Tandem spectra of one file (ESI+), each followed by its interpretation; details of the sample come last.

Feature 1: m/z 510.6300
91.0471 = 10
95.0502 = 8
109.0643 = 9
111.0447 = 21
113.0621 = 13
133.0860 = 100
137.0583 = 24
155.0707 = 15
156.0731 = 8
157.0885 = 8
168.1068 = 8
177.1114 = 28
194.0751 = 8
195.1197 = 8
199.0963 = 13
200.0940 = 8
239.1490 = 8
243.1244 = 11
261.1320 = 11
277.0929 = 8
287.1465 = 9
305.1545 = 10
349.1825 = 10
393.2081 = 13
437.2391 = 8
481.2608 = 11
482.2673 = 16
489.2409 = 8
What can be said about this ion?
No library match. No confident formula. Fragments with one fitting formula: 95.0502 C6H7O+. Eluted at 312 s.

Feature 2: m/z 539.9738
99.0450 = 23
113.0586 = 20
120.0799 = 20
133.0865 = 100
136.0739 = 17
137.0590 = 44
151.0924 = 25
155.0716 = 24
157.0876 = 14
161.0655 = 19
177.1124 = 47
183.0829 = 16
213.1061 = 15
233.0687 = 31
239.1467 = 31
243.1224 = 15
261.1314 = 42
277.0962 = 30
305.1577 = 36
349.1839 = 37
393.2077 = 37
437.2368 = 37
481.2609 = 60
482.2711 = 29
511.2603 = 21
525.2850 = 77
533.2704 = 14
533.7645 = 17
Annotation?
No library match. No confident formula. Fragments with one fitting formula: 99.0450 C5H7O2+. Eluted at 316 s.

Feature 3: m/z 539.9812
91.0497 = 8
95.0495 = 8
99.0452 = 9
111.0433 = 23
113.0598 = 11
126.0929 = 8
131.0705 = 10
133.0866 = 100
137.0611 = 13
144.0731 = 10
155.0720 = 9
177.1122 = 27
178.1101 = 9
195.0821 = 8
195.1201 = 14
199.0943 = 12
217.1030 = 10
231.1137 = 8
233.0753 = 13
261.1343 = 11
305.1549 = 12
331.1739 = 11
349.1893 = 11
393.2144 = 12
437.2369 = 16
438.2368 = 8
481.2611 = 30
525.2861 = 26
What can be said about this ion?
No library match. No confident formula. Fragments with one fitting formula: 137.0611 C8H9O2+, 133.0866 C6H13O3+, 99.0452 C5H7O2+. Eluted at 317 s.

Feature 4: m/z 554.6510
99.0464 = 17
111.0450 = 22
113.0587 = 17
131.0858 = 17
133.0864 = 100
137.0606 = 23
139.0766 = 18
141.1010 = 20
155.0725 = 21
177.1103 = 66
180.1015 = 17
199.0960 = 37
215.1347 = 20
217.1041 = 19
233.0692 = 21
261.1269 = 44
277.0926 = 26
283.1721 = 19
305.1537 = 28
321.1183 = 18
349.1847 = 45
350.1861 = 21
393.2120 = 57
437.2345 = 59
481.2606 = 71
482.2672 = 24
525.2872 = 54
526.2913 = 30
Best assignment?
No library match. No confident formula. Fragments with one fitting formula: 139.0766 C8H11O2+, 131.0858 C10H11+, 111.0450 C6H7O2+. Eluted at 318 s.

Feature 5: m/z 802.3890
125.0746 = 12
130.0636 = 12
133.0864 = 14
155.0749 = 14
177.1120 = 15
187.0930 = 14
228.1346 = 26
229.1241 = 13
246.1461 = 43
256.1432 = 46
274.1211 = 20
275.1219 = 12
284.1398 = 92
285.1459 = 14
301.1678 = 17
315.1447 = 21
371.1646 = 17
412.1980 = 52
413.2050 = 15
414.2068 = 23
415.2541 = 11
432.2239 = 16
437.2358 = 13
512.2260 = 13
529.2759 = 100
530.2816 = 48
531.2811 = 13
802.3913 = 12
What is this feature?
Assigned ions: 284.1398 C16H18N3O2+, 228.1346 C10H18N3O3+. Ion C40H52N9O9+, likely [M+H]+ of C40H51N9O9; structure open. (p = 0.88). Eluted at 320 s.
Candidates for C40H51N9O9 [M+H]+, with the chance of each: CC(C)C(NC(=O)C(CCC(N)=O)NC(=O)C(Cc1c[nH]c2ccccc12)NC(=O)C1CCCN1C(=O)C(Cc1c[nH]c2ccccc12)NC(=O)C(N)CO)C(=O)O (in silico), p=18%; other, p=82%

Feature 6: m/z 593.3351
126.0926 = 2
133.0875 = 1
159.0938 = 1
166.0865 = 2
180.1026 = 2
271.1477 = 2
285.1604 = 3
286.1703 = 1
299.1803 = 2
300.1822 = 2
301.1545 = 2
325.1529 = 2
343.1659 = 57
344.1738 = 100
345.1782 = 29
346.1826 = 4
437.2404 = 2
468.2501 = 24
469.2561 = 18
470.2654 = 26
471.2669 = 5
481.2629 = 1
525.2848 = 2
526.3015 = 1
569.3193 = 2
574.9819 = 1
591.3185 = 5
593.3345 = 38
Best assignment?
Peaks explained: 470.2654 C26H36N3O5+, 343.1659 C19H23N2O4+. Ion C33H45N4O6+, likely [M+H]+ of C33H44N4O6; structure open. (p = 0.87). Eluted at 321 s.
Candidates for C33H44N4O6 [M+H]+, with the chance of each: CCC1=C(C)C(=O)NC1CC1=NC(=Cc2[nH]c(CC3NC(=O)C(CC)C3C)c(C)c2CCC(=O)O)C(CCC(=O)O)=C1C (in silico), p=12%; CCC=C(C)C(Cc1[nH]c(C=C2N=C(CC3NC(=O)C(C)=C3CC)C(C)=C2CCC(=O)O)c(CCC(=O)O)c1C)NC=O, p=4%; other, p=84%

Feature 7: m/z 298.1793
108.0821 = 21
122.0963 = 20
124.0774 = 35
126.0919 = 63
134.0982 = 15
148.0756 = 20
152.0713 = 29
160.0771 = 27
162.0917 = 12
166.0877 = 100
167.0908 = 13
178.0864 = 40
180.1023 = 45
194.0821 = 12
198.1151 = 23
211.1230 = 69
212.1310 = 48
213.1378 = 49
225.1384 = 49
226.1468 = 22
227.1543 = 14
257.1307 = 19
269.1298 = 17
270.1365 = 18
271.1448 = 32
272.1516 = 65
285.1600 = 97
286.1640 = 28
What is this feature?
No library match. No confident formula. Fragments with one fitting formula: 166.0877 C9H12NO2+, 122.0963 C8H12N+, 108.0821 C7H10N+. Eluted at 325 s.

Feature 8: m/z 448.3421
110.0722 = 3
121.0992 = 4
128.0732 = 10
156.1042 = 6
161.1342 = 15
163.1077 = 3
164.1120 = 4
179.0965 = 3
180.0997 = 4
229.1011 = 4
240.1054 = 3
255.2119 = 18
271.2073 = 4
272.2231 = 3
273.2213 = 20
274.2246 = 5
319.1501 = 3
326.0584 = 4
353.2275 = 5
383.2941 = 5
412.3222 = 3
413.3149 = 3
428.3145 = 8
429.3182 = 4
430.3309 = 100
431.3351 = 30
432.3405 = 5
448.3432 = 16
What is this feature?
Ion formula C27H46NO4+; adduct and structure open. Likely class: Steroids and steroid derivatives. This scan alone may not settle the call. (p = 0.98). Eluted at 331 s.

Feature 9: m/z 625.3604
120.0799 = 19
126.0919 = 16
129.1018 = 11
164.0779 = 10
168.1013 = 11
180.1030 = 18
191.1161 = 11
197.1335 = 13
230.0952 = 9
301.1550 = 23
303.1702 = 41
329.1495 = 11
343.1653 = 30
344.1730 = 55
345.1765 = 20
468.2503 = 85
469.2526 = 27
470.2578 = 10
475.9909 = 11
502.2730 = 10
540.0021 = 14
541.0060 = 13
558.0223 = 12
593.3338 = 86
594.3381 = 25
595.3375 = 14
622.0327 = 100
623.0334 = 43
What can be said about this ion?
Fragment formulas: 593.3338 C33H45N4O6+, 468.2503 C26H34N3O5+, 303.1702 C17H23N2O3+. Ion C34H49N4O7+, likely [M+H]+ of C34H48N4O7; structure open. (p = 0.89). Eluted at 340 s.

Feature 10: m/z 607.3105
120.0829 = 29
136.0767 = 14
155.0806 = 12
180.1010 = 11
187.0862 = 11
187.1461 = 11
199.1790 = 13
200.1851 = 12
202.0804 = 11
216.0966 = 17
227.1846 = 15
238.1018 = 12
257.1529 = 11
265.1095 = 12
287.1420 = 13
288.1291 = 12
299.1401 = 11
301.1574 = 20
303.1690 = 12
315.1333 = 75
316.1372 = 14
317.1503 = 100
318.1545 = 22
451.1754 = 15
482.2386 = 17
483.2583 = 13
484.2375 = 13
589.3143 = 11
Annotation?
Ion C33H43N4O7+, likely [M+H]+ of C33H42N4O7; structure open. Likely class: Tetrapyrroles and derivatives. This scan alone may not settle the call. (p = 0.81). Eluted at 341 s.

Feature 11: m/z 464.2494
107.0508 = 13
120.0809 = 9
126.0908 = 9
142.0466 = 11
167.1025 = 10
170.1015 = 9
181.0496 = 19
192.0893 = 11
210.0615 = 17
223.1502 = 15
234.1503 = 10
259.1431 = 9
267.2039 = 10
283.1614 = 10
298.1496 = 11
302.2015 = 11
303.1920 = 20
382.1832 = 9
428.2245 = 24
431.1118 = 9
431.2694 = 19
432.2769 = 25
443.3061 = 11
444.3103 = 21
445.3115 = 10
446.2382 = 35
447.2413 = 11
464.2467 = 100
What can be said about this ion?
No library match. No confident formula. Neutral losses: H2O to 446.2382. Fragments with one fitting formula: 120.0809 C8H10N+. Eluted at 341 s.

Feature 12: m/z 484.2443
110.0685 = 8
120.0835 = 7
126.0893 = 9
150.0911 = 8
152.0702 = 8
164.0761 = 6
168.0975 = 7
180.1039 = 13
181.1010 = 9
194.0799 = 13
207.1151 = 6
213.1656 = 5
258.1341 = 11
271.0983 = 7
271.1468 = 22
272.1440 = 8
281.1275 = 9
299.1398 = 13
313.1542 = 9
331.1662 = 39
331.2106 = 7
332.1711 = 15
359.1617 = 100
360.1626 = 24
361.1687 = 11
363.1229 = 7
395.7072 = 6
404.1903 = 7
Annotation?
Main product ions: 359.1617 C19H23N2O5+, 331.1662 C18H23N2O4+, 299.1398 C17H19N2O3+, 281.1275 C17H17N2O2+, 271.1468 C21H19+, 258.1341 C12H20NO5+. Ion formula probably C26H34N3O6+. (p = 0.66). Eluted at 343 s.

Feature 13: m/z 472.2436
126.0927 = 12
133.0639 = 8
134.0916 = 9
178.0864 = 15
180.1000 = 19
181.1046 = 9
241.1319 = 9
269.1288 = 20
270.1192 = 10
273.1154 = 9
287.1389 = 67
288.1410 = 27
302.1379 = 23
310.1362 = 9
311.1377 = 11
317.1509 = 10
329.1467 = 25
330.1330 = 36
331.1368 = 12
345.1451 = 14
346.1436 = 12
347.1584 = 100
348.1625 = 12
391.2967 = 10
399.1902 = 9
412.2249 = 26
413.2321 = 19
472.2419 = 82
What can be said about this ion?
Ion C25H34N3O6+, likely [M+H]+ of C25H33N3O6; structure open. Likely class: Tetrapyrroles and derivatives. (p = 0.86). Eluted at 348 s.

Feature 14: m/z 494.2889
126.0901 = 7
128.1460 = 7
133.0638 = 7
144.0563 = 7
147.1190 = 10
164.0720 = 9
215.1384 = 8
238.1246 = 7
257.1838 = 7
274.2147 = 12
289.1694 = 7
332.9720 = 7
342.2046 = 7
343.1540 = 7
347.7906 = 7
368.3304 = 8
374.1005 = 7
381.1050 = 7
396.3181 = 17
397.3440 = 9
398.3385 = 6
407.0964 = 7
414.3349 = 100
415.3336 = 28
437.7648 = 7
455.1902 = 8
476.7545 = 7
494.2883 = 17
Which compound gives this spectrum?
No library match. No confident formula. Neutral losses: SO3 to 414.3349. Eluted at 349 s.

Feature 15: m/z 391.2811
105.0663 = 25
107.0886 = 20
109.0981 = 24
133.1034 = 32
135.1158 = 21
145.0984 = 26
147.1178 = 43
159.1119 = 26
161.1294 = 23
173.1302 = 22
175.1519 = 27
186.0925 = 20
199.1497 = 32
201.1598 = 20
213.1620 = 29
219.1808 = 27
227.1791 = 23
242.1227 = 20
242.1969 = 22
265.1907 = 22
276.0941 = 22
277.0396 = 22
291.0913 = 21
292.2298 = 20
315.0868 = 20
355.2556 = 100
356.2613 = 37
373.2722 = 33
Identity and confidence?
Ion formula C24H39O4+; adduct and structure open. This scan alone may not settle the call. Some main peaks are unassigned, so the spectrum may be mixed. Eluted at 350 s.

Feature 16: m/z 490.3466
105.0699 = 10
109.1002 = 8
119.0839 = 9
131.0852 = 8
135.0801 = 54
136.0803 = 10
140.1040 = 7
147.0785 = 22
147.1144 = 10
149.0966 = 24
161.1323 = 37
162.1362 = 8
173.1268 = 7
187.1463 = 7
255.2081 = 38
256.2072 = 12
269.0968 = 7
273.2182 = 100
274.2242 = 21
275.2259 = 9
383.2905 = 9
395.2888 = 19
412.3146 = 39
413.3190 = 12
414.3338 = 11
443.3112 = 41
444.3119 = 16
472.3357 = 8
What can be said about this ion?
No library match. No confident formula. Fragments with one fitting formula: 161.1323 C12H17+, 131.0852 C10H11+, 105.0699 C8H9+. Eluted at 353 s.

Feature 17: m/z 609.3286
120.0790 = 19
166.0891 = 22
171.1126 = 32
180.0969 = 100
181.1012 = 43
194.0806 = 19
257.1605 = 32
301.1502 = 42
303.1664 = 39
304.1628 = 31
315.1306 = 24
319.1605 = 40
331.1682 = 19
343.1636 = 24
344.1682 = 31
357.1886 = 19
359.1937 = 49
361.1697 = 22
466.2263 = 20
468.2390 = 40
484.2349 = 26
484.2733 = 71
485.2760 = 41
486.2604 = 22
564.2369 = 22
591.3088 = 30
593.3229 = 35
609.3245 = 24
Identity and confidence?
Ion C33H45N4O7+, likely [M+H]+ of C33H44N4O7; structure open. Likely class: Tetrapyrroles and derivatives. This scan alone may not settle the call. (p = 0.81). Eluted at 355 s.
Candidates for C33H44N4O7 [M+H]+, with the chance of each: CCC1=C(C)C(Cc2[nH]c(Cc3[nH]c(CC4NC(=O)C(C)=C4CCO)c(C)c3CCC(=O)O)c(CCC(=O)O)c2C)NC1=O, p=22%; CC=C1C(=O)NC(Cc2[nH]c(Cc3[nH]c(=CC4NC(=O)C(C)C4CC)c(=CO)c3CCC(=O)O)c(CCC(=O)O)c2C)C1C, p=3%; CCC1C(=O)NC(Cc2[nH]c(Cc3[nH]c(C=C4NC(=O)C(C)C4CC)c(C)c3CCC(=O)O)c(CCC(=O)O)c2C)C1=CO, p=3%; other, p=72%

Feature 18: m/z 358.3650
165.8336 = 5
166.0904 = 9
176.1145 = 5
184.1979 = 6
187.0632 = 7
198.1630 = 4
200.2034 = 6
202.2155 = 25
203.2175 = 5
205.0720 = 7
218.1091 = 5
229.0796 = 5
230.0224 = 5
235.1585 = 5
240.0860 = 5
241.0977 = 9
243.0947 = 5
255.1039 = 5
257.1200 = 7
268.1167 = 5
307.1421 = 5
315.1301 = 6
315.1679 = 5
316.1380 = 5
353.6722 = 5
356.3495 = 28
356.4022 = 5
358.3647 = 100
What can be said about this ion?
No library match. No confident formula. Eluted at 356 s.

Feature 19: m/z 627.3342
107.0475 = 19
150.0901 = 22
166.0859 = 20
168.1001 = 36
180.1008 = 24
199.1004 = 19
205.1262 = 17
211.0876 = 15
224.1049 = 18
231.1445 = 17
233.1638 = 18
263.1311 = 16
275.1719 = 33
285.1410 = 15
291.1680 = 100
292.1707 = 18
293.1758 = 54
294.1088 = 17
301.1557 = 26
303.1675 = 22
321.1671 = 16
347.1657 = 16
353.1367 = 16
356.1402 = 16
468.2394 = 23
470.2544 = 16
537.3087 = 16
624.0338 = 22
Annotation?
Ion C33H47N4O8+, likely [M+H]+ of C33H46N4O8; structure open. Likely class: Tetrapyrroles and derivatives. This scan alone may not settle the call. (p = 0.85). Eluted at 358 s.

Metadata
Sample origin: Homo sapiens
Mass spectrometer: maXis
Study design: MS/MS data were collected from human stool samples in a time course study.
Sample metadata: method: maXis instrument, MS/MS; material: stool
Project: Human Stool Study from Human Stool
